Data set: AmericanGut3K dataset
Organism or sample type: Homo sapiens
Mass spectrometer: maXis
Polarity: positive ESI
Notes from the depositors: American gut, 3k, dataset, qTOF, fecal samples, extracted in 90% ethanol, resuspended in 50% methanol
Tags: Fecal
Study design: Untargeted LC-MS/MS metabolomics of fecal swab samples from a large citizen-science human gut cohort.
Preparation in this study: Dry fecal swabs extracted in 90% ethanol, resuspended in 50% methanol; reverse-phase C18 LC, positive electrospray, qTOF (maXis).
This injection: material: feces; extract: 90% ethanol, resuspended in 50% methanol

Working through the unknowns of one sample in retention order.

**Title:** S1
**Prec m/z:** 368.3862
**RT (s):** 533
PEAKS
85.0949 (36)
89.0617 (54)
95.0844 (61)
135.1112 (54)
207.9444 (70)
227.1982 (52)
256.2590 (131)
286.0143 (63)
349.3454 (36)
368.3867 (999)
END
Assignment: Best ion formula, uncertain: C24H50NO+. This scan alone may not settle the call.

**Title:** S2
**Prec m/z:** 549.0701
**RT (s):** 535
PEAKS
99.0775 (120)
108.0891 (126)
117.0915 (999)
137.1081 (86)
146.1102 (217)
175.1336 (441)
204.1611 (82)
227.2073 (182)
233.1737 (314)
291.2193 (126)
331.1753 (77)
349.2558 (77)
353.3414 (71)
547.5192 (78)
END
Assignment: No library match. No formula scored well. By mass alone: 137.1081 C8H13N2+, 117.0915 C6H13O2+.

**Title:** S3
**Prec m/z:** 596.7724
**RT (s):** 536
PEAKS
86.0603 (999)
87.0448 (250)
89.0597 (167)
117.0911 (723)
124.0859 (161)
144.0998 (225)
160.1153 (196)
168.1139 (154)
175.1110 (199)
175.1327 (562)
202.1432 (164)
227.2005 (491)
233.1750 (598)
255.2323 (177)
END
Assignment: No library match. No formula scored well. By mass alone: 124.0859 C6H10N3+, 117.0911 C6H13O2+, 89.0597 C4H9O2+, 87.0448 C4H7O2+, 86.0603 C4H8NO+. Commonly read as 89.0597 (polyethylene glycol unit), though other structures fit.

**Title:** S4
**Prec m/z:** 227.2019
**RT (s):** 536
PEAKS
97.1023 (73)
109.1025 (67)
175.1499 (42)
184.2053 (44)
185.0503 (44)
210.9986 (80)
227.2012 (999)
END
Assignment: Best ion formula, uncertain: C14H27O2+. This scan alone may not settle the call.

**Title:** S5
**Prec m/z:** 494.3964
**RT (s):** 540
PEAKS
98.9840 (999) [H4O4P+]
116.9929 (51)
157.1241 (53)
162.9830 (46)
227.1941 (51)
245.2314 (68)
255.2325 (68) [C16H31O2+]
267.1751 (271)
359.2846 (53)
375.3198 (53)
424.7956 (82)
435.3598 (335) [C24H52O4P+ (C2H5NO lost)]
436.3506 (70)
437.3501 (53)
END
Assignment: Best ion formula, uncertain: C26H57NO5P+. This scan alone may not settle the call.

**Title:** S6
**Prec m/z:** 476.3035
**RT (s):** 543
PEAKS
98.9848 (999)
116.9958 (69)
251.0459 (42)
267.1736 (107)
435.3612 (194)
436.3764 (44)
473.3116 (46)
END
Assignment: Best ion formula, uncertain: C28H44O4P+. The selected precursor is its M+1 isotope peak.

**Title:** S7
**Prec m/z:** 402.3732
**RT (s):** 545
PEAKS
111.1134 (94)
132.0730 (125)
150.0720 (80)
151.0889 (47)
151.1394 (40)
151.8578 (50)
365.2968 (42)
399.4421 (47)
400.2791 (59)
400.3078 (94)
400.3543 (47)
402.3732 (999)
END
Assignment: Best ion formula, uncertain: C27H48NO+. This scan alone may not settle the call.

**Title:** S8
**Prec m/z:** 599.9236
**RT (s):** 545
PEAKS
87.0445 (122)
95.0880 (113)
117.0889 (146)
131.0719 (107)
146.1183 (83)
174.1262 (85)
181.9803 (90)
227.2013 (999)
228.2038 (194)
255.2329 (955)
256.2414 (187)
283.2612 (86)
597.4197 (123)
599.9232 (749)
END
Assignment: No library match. No formula scored well. By mass alone: 146.1183 C7H16NO2+, 87.0445 C4H7O2+.

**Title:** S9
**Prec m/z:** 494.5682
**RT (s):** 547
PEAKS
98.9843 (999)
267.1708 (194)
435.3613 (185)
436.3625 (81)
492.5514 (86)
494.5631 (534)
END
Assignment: Best ion formula, uncertain: C34H72N+. This scan alone may not settle the call. Much of the strong signal is not assigned to this ion.

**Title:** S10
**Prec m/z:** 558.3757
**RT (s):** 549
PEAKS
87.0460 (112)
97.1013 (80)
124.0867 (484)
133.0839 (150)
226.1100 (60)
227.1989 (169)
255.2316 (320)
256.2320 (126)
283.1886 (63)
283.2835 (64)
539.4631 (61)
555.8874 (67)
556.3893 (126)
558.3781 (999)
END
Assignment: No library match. No formula scored well. By mass alone: 97.1013 C7H13+.

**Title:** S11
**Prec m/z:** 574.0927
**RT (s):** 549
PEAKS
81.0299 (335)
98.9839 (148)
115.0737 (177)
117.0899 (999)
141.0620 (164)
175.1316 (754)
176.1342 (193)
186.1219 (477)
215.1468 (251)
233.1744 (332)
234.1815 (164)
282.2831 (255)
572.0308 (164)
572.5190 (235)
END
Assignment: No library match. No formula scored well.

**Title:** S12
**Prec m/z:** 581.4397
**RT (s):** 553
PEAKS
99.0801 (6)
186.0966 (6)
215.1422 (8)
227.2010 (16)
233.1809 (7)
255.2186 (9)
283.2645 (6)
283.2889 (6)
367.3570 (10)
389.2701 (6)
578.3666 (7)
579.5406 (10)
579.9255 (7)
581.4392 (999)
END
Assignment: Best ion formula, uncertain: C32H62NaO7+. This scan alone may not settle the call.

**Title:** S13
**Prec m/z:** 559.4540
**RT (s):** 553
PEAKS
124.0885 (80)
199.1693 (91) [C12H23O2+]
227.2006 (999) [C14H27O2+]
228.2047 (165)
262.2467 (45)
557.3592 (57)
END
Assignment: Best ion formula, uncertain: C32H63O7+. This scan alone may not settle the call.
Ranked candidates for C32H62O7 [M+H]+: CCCCCCCCCCCC(=O)OCCOCCOCCOCCOC(=O)CCCCCCCCCCC 18% | none of these 82%

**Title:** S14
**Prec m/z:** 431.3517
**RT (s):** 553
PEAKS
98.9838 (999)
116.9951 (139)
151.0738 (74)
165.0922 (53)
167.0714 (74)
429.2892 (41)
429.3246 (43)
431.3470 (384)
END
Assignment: Best ion formula, uncertain: C28H47O3+. This scan alone may not settle the call. Much of the strong signal is not assigned to this ion.

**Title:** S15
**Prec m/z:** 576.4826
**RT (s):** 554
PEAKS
117.0914 (139) [C6H13O2+]
175.1349 (75)
199.1669 (68)
227.2004 (999) [C14H27O2+]
228.2051 (92)
255.2352 (142)
561.4874 (44)
573.3669 (52)
574.4785 (58)
576.4841 (160) [precursor]
END
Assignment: Best ion formula, uncertain: C32H66NO7+. This scan alone may not settle the call.

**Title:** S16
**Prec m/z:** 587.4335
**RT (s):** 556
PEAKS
87.0457 (89)
95.0812 (105)
101.0953 (102) [C6H13O+]
108.0794 (91)
117.0905 (427) [C6H13O2+]
146.1108 (239)
166.1300 (301)
175.1335 (999) [C9H19O3+]
176.1425 (107)
233.1764 (406)
291.2180 (105)
309.2332 (97)
393.3730 (150) [C26H49O2+ (C10H10O4 lost)]
530.2976 (89)
END
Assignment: Best ion formula, uncertain: C36H59O6+. This scan alone may not settle the call.

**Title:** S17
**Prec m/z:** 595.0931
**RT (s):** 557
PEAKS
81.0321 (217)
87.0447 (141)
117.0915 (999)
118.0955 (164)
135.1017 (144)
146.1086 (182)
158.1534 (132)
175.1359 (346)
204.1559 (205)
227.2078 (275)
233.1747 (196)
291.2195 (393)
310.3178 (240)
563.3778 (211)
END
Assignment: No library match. No formula scored well. By mass alone: 135.1017 C6H15O3+, 117.0915 C6H13O2+, 87.0447 C4H7O2+.

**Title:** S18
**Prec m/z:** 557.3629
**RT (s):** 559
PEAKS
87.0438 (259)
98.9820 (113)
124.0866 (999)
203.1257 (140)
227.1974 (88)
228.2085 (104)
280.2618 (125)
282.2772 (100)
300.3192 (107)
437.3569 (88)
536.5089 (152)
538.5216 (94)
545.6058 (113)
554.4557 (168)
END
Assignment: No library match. No formula scored well. By mass alone: 87.0438 C4H7O2+.

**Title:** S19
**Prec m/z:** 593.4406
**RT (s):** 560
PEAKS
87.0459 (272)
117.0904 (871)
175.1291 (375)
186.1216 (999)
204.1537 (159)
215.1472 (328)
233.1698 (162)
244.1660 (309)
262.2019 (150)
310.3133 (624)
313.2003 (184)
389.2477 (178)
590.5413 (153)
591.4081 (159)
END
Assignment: Best ion formula, uncertain: C30H61N2O9+. This scan alone may not settle the call.

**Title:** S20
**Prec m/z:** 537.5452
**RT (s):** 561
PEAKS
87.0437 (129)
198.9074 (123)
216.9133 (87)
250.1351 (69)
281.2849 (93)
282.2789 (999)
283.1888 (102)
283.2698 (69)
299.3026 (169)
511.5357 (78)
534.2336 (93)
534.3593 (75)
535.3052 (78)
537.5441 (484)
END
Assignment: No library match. No formula scored well. By mass alone: 87.0437 C4H7O2+.

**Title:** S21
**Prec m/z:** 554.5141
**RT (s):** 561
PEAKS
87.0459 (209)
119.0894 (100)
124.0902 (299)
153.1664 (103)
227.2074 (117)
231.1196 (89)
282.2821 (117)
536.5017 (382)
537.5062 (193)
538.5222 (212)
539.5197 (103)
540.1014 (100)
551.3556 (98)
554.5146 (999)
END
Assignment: The ion is C34H68NO4+.

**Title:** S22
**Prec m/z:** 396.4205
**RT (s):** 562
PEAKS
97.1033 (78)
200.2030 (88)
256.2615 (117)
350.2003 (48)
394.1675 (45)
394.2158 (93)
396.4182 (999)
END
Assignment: Best ion formula, uncertain: C26H54NO+.

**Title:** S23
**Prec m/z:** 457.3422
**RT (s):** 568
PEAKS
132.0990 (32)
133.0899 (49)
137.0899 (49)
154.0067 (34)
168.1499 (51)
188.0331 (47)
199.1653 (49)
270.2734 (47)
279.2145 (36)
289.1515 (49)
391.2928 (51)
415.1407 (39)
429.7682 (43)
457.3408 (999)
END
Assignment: Best ion formula, uncertain: C28H45N2O3+.

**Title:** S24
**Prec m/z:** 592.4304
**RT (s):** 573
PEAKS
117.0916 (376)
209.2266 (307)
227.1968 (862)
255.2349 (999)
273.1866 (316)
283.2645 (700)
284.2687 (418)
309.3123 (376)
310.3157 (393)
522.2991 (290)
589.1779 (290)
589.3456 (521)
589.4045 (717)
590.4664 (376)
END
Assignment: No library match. No formula scored well. By mass alone: 117.0916 C6H13O2+.

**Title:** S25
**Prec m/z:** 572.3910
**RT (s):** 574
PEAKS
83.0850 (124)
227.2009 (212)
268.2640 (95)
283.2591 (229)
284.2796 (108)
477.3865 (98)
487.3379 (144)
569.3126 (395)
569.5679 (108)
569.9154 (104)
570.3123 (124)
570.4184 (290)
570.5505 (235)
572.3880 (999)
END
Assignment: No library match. No formula scored well. By mass alone: 83.0850 C6H11+.

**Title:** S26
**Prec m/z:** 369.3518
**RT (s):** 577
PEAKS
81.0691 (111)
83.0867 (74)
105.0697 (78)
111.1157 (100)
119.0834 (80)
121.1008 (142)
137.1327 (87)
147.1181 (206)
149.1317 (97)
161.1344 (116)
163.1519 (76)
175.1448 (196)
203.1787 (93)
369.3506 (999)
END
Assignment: The ion is C27H45+.

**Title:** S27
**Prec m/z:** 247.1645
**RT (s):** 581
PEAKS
121.1008 (83) [C9H13+ (C2H10N2O4 lost)]
124.0872 (999)
125.0932 (105)
206.1360 (44)
END
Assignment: The ion is C11H23N2O4+. This scan alone may not settle the call.

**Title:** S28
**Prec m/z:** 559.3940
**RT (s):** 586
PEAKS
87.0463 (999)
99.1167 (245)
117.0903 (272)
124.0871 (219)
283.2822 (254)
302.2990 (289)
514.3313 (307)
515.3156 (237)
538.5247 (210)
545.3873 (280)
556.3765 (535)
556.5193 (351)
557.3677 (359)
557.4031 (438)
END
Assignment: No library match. No formula scored well. By mass alone: 99.1167 C7H15+.

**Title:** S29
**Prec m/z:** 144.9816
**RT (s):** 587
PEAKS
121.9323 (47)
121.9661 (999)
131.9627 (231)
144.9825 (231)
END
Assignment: Likely inorganic or metal-containing ion.
